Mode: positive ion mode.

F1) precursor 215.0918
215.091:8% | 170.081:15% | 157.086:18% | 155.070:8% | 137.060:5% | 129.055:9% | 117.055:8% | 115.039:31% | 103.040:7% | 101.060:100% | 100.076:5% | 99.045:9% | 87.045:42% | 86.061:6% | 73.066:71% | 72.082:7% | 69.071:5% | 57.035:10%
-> Best ion formula, uncertain: C10H15O5+. Possibly formed in the source. (p = 0.66). Retention time: 3.0 min.
Peaks:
57.035 C3H5O+
69.071 C5H9+
73.066 C4H9O+
87.045 C4H7O2+
99.045 C5H7O2+
101.060 C5H9O2+
103.040 C4H7O3+
115.039 C5H7O3+
117.055 C5H9O3+ (loss of C5H6O2)
129.055 C6H9O3+ (loss of C4H6O2)
137.060 C8H9O2+ (loss of C2H6O3)
155.070 C8H11O3+ (loss of C2H4O2)
157.086 C8H13O3+ (loss of C2H2O2)
215.091 precursor

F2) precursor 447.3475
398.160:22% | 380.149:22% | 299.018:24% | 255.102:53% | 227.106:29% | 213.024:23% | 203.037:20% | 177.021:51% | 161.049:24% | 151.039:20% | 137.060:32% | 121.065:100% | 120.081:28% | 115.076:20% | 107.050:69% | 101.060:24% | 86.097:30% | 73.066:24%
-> Low-mass fragments fit 120.081 C8H10N+, 115.076 C6H11O2+, 107.050 C7H7O+, 101.060 C5H9O2+, 86.097 C5H12N+, 73.066 C4H9O+. Formula: undetermined. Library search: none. Retention time: 3.0 min.

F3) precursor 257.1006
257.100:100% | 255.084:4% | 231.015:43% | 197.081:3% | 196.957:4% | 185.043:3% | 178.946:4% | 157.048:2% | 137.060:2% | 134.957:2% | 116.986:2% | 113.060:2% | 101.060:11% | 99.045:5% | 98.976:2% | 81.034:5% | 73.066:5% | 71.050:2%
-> Low-mass fragments fit 113.060 C6H9O2+, 101.060 C5H9O2+, 99.045 C5H7O2+, 81.034 C5H5O+, 73.066 C4H9O+, 71.050 C4H7O+. Formula: undetermined. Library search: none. Retention time: 3.0 min.

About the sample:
Organism or sample type: Fusarium fujikuroi
Acquired on: Q Exactive
Treatment: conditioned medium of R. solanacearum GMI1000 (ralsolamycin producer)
Medium: low-nitrogen ICI medium (6 mM NH4NO3)
Material: culture extract
Study: Fusarium
Tags: Co-Culture 10% ICI 100% ICI
Accession: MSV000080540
